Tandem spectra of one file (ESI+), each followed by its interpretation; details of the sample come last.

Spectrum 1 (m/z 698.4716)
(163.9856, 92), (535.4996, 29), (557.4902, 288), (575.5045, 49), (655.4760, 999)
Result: Ion formula C36H70NNaO8P+; adduct and structure open. A better scan would help confirm this. Some main peaks are unassigned, so the spectrum may be mixed. Elutes at 18.1 min.

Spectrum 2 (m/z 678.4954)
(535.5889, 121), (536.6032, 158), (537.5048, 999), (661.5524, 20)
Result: Likely inorganic or metal-containing ion. A better scan would help confirm this. Estimated probability 0.77. Elutes at 18.2 min.

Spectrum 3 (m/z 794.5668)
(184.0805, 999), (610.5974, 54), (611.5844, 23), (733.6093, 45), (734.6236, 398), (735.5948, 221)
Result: Ion formula probably C45H81NO8P+. A better scan would help confirm this. Elutes at 18.2 min.

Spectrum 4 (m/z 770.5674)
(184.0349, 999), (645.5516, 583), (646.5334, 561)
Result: Ion formula probably C43H81NO8P+. Elutes at 18.2 min.

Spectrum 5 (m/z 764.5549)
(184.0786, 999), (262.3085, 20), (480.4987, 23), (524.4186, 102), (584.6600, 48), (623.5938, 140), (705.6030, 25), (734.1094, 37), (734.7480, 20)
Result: Ion formula probably C44H79NO7P+. A better scan would help confirm this. Some main peaks are unassigned, so the spectrum may be mixed. Elutes at 18.5 min.

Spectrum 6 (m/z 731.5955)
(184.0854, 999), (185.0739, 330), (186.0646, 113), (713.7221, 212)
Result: Tentatively the lipid SM 36:2;O2 (C41H81N2O6P, [M+H]+). What was isolated is the M+2 isotope of that ion. Estimated probability 0.50. Elutes at 18.6 min.

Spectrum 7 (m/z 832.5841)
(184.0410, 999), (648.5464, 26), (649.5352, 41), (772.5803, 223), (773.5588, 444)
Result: Ion formula probably C48H83NO8P+. A better scan would help confirm this. Elutes at 18.8 min.

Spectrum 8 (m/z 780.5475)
(146.9816, 959) C2H5NaO4P+, (184.0731, 96), (263.2369, 22), (465.2370, 50) C23H39NaO6P+, (575.5023, 494) C37H67O4+, (597.4840, 999), (721.4771, 293) C39H71NaO8P+ loss of C3H9N, (780.5505, 99) C42H80NNaO8P+ precursor
Result: Ion C42H80NNaO8P+, likely [M+Na]+ of C42H80NO8P; structure open. Estimated probability 0.83. Elutes at 19.2 min.

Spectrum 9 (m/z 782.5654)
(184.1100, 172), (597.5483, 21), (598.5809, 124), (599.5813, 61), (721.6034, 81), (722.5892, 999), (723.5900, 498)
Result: Ion formula probably C44H81NO8P+. A better scan would help confirm this. Elutes at 19.2 min.

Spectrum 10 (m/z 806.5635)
(146.9816, 510) C2H5NaO4P+, (184.0730, 80), (465.2370, 30), (601.5180, 280) C39H69O4+, (623.5002, 999), (747.4921, 567) C41H73NaO8P+ loss of C3H9N, (806.5660, 327) C44H82NNaO8P+ precursor
Result: Ion formula probably C44H82NNaO8P+. Estimated probability 0.74. Elutes at 19.2 min.

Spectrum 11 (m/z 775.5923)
(146.9816, 999), (184.0732, 48) C5H15NO4P+, (225.2210, 24), (272.2960, 28), (427.2212, 24), (474.2963, 63) C24H45NO6P+, (570.5464, 536), (592.5281, 736) C37H70NO4+ loss of C5H14NO4P, (716.5208, 219) C39H75NO8P+ loss of C3H9N, (775.5938, 73) C42H84N2O8P+ precursor
Result: Ion formula probably C42H84N2O8P+. A better scan would help confirm this. Estimated probability 0.73. Elutes at 19.4 min.

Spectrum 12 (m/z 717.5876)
(184.0985, 490) C12H12N2+•, (575.7507, 197), (576.5931, 999), (592.6415, 84), (593.6253, 76), (699.6948, 63)
Result: Tentatively the lipid SM 35:1;O2 (C40H81N2O6P, [M+H]+). Estimated probability 0.54. Elutes at 19.5 min.

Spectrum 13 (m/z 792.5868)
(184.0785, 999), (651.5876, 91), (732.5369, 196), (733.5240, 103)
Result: Ion formula probably C46H83NO7P+. Some main peaks are unassigned, so the spectrum may be mixed. Elutes at 19.5 min.

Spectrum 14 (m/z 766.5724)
(184.1113, 999) C13H14N+, (480.4046, 21), (526.4224, 106), (625.6139, 170)
Result: Ion formula probably C44H81NO7P+. Likely class: Glycerophospholipids. A better scan would help confirm this. Estimated probability 0.80. Elutes at 19.7 min.

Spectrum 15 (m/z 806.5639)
(146.9816, 485) C2H5NaO4P+, (184.0730, 44), (491.2526, 27), (601.5179, 269) C39H69O4+, (623.5001, 999), (747.4919, 456) C41H73NaO8P+ loss of C3H9N, (806.5662, 218) C44H82NNaO8P+ precursor
Result: Probably PC 36:3, C44H82NO8P, as [M+Na]+. Estimated probability 0.84. Elutes at 19.7 min.

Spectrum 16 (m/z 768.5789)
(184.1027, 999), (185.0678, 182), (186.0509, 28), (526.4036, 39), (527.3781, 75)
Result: Ion formula probably C44H81NO7P+. What was isolated is the M+2 isotope of that ion. Elutes at 19.7 min.

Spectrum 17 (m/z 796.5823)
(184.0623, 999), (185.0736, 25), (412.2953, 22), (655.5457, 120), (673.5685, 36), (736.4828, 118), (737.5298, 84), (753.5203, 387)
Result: Ion formula probably C45H83NO8P+. A better scan would help confirm this. Some main peaks are unassigned, so the spectrum may be mixed. Elutes at 19.9 min.

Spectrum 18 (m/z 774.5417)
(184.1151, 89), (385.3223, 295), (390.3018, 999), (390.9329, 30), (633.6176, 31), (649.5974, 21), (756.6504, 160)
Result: Ion formula C45H77NO7P+; adduct and structure open. A better scan would help confirm this. Elutes at 19.9 min.

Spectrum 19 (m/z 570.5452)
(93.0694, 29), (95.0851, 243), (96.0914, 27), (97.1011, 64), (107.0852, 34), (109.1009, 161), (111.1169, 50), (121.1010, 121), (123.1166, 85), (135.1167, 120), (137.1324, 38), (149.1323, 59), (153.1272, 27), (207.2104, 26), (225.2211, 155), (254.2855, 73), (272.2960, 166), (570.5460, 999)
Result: Small ions: 153.1272 C10H17O+, 149.1323 C11H17+, 137.1324 C10H17+, 135.1167 C10H15+, 123.1166 C9H15+, 121.1010 C9H13+, 111.1169 C8H15+, 109.1009 C8H13+, 107.0852 C8H11+, 97.1011 C7H13+, 95.0851 C7H11+, 93.0694 C7H9+. Formula: undetermined. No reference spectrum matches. Elutes at 19.9 min.

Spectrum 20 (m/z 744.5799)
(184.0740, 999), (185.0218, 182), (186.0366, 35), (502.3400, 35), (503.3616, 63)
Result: Ion formula probably C42H81NO7P+. What was isolated is the M+2 isotope of that ion. Elutes at 20.0 min.

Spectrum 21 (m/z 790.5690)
(146.9817, 171) C2H5NaO4P+, (585.5233, 174) C39H69O3+, (607.5059, 430), (731.4977, 999) C41H73NaO7P+ loss of C3H9N, (790.5721, 141) C44H82NNaO7P+ precursor
Result: Ion C44H82NNaO7P+, likely [M+Na]+ of C44H82NO7P; structure open. Estimated probability 0.77. Elutes at 20.0 min.

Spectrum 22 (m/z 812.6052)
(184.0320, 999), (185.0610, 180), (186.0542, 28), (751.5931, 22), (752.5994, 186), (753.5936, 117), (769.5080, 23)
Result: Ion formula probably C46H85NO8P+. What was isolated is the M+2 isotope of that ion. Elutes at 20.1 min.

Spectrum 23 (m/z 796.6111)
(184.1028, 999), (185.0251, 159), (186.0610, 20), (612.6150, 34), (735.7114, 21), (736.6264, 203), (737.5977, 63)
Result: Ion formula probably C46H85NO7P+. What was isolated is the M+2 isotope of that ion. Elutes at 20.1 min.

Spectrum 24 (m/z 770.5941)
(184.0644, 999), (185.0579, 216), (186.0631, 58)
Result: Ion formula probably C44H83NO7P+. What was isolated is the M+2 isotope of that ion. Estimated probability 0.54. Elutes at 20.1 min.

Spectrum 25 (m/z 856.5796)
(146.9817, 328) C2H5NaO4P+, (469.2682, 21), (513.2371, 42) C27H39NaO6P+, (651.5343, 180) C43H71O4+, (673.5158, 999), (674.5228, 74) C39H74NNaO4P+ loss of C9H10O4, (797.5092, 154) C45H75NaO8P+ loss of C3H9N, (856.5820, 28) C48H84NNaO8P+ precursor
Result: Tentatively the lipid PC 40:6 (C48H84NO8P, [M+Na]+). Estimated probability 0.61. Elutes at 20.3 min.

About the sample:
Acquired on: LTQ Velos ETD
Run type: pooled QC
Method: LC-MS/MS lipidomics positive mode
Project: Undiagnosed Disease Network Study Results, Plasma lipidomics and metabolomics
